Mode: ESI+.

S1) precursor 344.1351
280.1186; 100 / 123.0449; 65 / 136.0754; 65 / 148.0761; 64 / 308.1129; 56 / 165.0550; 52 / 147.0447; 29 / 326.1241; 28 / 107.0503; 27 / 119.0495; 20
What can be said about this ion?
Likely N-Fructosyl tyrosine, O=C(O)C(Cc1ccc(O)cc1)NCC1(O)OC(CO)C(O)C1O or a close isomer (C15H21NO8, [M+H]+). Class: Carboxylic acids and derivatives. Confidence 0.79. Retention 0.3 min.
Annotated peaks: 107.0503 C7H7O+; 119.0495 C8H7O+; 123.0449 C7H7O2+; 136.0754 C8H10NO+; 147.0447 C9H7O2+ (C6H15NO6 lost); 148.0761 C9H10NO+ (C6H12O7 lost); 165.0550 C9H9O3+ (C6H13NO5 lost); 280.1186 C14H18NO5+ (CH2O2 + H2O lost); 308.1129 C15H18NO6+ (2 H2O lost); 326.1241 C15H20NO7+ (H2O lost)
Chance of each structure for C15H21NO8 [M+H]+: N-(1-deoxy-fructopyranos-1-yl)-tyrosine betaine, O=C(O)C(Cc1ccc(O)cc1)NCC1(O)OCC(O)C(O)C1O: 0.16; N-Fructosyl tyrosine, O=C(O)C(Cc1ccc(O)cc1)NCC1(O)OC(CO)C(O)C1O: 0.16; O=C(O)C(Cc1ccc(O)cc1)NCC(=O)C(O)C(O)C(O)CO: 0.04; not listed: 0.64

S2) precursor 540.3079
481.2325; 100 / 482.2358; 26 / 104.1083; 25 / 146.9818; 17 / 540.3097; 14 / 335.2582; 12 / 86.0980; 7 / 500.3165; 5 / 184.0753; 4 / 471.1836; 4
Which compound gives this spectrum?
Ion formula C26H48NNaO7P+; adduct and structure open. This ion alone may not settle the call. Retention 6.0 min.

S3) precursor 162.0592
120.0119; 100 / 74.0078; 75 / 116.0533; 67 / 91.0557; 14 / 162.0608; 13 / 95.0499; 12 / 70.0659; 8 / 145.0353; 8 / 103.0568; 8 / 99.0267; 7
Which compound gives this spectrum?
Likely formula C6H11NO2S ([M+H]+, ion C6H12NO2S+). Class: Carboxylic acids and derivatives. A better scan would help confirm this. Confidence 0.91. Retention 0.3 min.
Annotated peaks: 70.0659 C4H8N+ (C2H4O2S lost); 95.0499 C6H7O+ (H5NOS lost); 99.0267 C5H7S+ (CH5NO2 lost); 116.0533 C5H10NS+ (CH2O2 lost); 120.0119 C3H6NO2S+ (C3H6 lost); 162.0608 precursor
Chance of each structure for C6H11NO2S [M+H]+: S-allyl-L-cysteine, C=CCSCC(N)C(=O)O: 0.34; not listed: 0.66

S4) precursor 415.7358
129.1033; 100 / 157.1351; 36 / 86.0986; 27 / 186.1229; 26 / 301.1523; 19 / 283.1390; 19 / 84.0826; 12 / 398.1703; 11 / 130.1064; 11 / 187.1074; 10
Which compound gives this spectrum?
By mass alone: 157.1351 C8H17N2O+, 129.1033 C6H13N2O+. Formula: undetermined. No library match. Retention 3.0 min.

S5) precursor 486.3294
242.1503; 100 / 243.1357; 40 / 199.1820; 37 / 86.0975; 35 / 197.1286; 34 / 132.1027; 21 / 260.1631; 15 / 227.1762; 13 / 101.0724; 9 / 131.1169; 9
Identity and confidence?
Likely formula C23H43N5O6 ([M+H]+, ion C23H44N5O6+). Confidence 0.82. Retention 3.4 min.
Annotated peaks: 86.0975 C5H12N+; 101.0724 C4H9N2O+; 132.1027 C6H14NO2+; 197.1286 C10H17N2O2+; 199.1820 C11H23N2O+; 227.1762 C12H23N2O2+; 242.1503 C11H20N3O3+; 243.1357 C11H19N2O4+

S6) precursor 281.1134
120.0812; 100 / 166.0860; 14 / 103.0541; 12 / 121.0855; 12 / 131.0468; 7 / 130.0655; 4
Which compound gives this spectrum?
Tentatively beta-aspartyl-phenylalanine, NC(CC(=O)NC(Cc1ccccc1)C(=O)O)C(=O)O (C13H16N2O5, [M+H]+). Confidence 0.54. Retention 1.1 min.
Annotated peaks: 103.0541 C8H7+ (C5H10N2O5 lost); 120.0812 C8H10N+ (C5H7NO5 lost)
Chance of each structure for C13H16N2O5 [M+H]+: beta-aspartyl-phenylalanine, NC(CC(=O)NC(Cc1ccccc1)C(=O)O)C(=O)O: 0.54; Asp-Phe, NC(CC(=O)O)C(=O)NC(Cc1ccccc1)C(=O)O: 0.06; not listed: 0.40

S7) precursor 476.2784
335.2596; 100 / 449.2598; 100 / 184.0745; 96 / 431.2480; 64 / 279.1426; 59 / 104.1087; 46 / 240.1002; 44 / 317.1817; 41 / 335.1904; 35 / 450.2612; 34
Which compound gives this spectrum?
Best ion formula, uncertain: C23H43NO7P+. A better scan would help confirm this. Retention 6.0 min.

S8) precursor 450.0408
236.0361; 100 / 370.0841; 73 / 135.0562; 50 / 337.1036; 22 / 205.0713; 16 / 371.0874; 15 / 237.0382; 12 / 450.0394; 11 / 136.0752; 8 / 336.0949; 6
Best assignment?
Tentatively Cc1c(OCC(F)(F)F)ccnc1CSc1nc2ccc(OS(=O)(=O)O)cc2[nH]1 or a related isomer (C16H14F3N3O5S2, [M+H]+). Class: Benzimidazoles. Confidence 0.52. Retention 3.5 min.
Annotated peaks: 337.1036 C16H14F3N3O2+•; 370.0841 C16H15F3N3O2S+ (SO3 lost); 450.0394 precursor
Chance of each structure for C16H14F3N3O5S2 [M+H]+: Cc1c(OCC(F)(F)F)ccnc1CSc1nc2ccc(OS(=O)(=O)O)cc2[nH]1: 0.39; Cc1c(OCC(F)(F)F)ccnc1CSc1nc2c(OS(=O)(=O)O)cccc2[nH]1: 0.29; not listed: 0.32

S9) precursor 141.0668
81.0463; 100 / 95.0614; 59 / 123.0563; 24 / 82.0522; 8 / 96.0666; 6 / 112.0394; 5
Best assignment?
Likely imidazole propionate, O=C(O)CCc1c[nH]cn1 (C6H8N2O2, [M+H]+). Some main peaks are unassigned, so the spectrum may be mixed. Retention 0.3 min.

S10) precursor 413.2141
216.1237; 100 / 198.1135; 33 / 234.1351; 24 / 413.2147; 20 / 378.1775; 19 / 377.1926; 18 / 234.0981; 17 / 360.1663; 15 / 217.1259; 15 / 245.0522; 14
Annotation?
Likely formula C16H32N2O10 ([M+H]+, ion C16H33N2O10+). A better scan would help confirm this. Confidence 0.90. Retention 0.2 min.
Annotated peaks: 198.1135 C10H16NO3+; 216.1237 C10H18NO4+ (C6H15NO6 lost); 234.0981 C9H16NO6+ (C7H17NO4 lost); 234.1351 C10H20NO5+ (C6H13NO5 lost); 245.0522 C6H13O10+ (C10H20N2 lost); 360.1663 C16H26NO8+ (2 H2O + NH3 lost); 377.1926 C16H29N2O8+ (2 H2O lost); 378.1775 C16H28NO9+ (H2O + NH3 lost); 413.2147 precursor

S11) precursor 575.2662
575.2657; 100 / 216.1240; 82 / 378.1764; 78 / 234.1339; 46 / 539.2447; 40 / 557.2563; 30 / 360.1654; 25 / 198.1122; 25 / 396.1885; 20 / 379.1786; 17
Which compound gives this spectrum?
Losses from the precursor: H2O to 557.2563, 2 H2O to 539.2447. Formula: undetermined. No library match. Retention 0.2 min.

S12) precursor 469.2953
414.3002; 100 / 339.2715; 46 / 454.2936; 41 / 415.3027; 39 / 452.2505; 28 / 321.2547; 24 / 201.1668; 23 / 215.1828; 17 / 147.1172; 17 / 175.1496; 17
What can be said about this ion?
Best ion formula, uncertain: C29H41O5+. A better scan would help confirm this. Some main peaks are unassigned, so the spectrum may be mixed. Retention 5.3 min.

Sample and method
Organism or sample type: Homo sapiens
Acquired on: impact
Treatment: surgery (ileocolonic resection or colectomy)
Material: feces
Clinical group: Crohn's disease
Data set: SEED Grants - IBD Fecal
